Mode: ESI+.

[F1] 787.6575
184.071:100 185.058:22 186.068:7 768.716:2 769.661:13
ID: Tentative composition C45H90N2O6P+. What was isolated is the M+2 isotope of that ion. tR 22.4 min.

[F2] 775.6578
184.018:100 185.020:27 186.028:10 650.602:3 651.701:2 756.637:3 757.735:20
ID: Tentative composition C44H90N2O6P+. What was isolated is the M+2 isotope of that ion. tR 22.7 min.

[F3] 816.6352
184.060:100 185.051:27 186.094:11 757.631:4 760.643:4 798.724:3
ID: Tentatively the lipid PC 38:2 (C46H88NO8P, [M+H]+). What was isolated is the M+2 isotope of that ion. tR 22.5 min.

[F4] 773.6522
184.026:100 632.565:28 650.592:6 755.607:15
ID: Tentative composition C44H90N2O6P+. A better scan would help confirm this. tR 22.6 min.

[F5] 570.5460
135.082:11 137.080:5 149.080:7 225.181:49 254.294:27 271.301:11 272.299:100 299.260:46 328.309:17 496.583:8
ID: Tentative composition C35H72NO4+. A better scan would help confirm this. Much of the strong signal is not assigned to this ion. tR 22.7 min.

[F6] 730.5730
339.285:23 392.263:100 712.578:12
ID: Tentative composition C41H81NO7P+. tR 23.0 min.

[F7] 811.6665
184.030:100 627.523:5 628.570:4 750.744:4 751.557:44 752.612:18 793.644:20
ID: Tentatively the lipid SM 42:3;O2 (C47H91N2O6P, [M+H]+). A better scan would help confirm this. tR 22.6 min.
Peaks:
627.523 C36H72N2O4P+

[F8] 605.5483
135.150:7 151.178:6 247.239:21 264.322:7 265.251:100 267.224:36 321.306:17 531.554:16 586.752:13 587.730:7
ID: Tentative composition C39H73O4+. tR 22.4 min.

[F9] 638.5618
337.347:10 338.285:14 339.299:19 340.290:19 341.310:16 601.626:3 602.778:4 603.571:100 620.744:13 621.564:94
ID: Tentative composition C39H74NO5+. What was isolated is the M+2 isotope of that ion. tR 22.6 min.

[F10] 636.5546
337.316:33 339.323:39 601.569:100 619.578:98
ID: Tentative composition C39H74NO5+. A better scan would help confirm this. Much of the strong signal is not assigned to this ion. tR 22.6 min.

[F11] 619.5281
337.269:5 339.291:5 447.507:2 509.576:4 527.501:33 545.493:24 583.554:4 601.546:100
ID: The ion is C39H71O5+. This ion alone may not settle the call. Much of the strong signal is not assigned to this ion. tR 22.5 min.

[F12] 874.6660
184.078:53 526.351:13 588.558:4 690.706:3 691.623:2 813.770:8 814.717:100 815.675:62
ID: Tentative composition C52H93NO7P+. A better scan would help confirm this. Much of the strong signal is not assigned to this ion. tR 23.0 min.

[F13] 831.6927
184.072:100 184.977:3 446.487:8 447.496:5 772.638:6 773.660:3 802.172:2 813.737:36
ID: Likely the lipid SM 42:1;O3 (C47H95N2O7P, [M+H]+). tR 22.7 min.
Peaks:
184.072 C5H15NO4P+

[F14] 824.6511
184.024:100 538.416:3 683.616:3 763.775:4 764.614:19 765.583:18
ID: Tentative composition C48H91NO7P+. A better scan would help confirm this. tR 23.0 min.

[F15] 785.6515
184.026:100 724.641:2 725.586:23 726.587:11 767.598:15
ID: Tentative composition C45H90N2O6P+. A better scan would help confirm this. tR 22.6 min.

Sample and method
Organism or sample type: Homo sapiens
Acquired on: LTQ Velos ETD
Method: LC-MS/MS lipidomics positive mode
Material: blood plasma
Clinical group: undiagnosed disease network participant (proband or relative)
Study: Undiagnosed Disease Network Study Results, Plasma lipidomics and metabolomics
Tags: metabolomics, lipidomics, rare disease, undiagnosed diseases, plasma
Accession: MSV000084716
